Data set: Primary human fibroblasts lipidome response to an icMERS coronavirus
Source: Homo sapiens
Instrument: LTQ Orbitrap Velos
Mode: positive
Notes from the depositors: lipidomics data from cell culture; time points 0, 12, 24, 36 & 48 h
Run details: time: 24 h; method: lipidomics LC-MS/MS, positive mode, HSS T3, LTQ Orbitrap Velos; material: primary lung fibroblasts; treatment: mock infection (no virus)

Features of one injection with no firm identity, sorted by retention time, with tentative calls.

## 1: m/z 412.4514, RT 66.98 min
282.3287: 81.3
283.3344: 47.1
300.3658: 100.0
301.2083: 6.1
Ion formula C27H58NO+; adduct and structure open. This scan alone may not settle the call.

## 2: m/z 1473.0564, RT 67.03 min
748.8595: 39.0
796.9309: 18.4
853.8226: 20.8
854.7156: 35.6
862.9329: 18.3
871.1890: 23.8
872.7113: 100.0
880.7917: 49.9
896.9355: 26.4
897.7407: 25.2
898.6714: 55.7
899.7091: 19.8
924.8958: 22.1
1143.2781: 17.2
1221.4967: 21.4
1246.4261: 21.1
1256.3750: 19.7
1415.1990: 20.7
Tentative composition C81H152NO17P2+. This scan alone may not settle the call. Some main peaks are unassigned, so the spectrum may be mixed.

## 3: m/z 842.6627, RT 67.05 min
184.0013: 100.0 = C3H7NO6P+
657.7996: 7.2
701.7446: 40.9
782.9139: 3.6
783.7408: 8.1
823.9758: 3.0
824.9056: 9.6
C48H93NO8P+; most likely C48H92NO8P as [M+H]+. No structure assigned. Class: Glycerophospholipids.
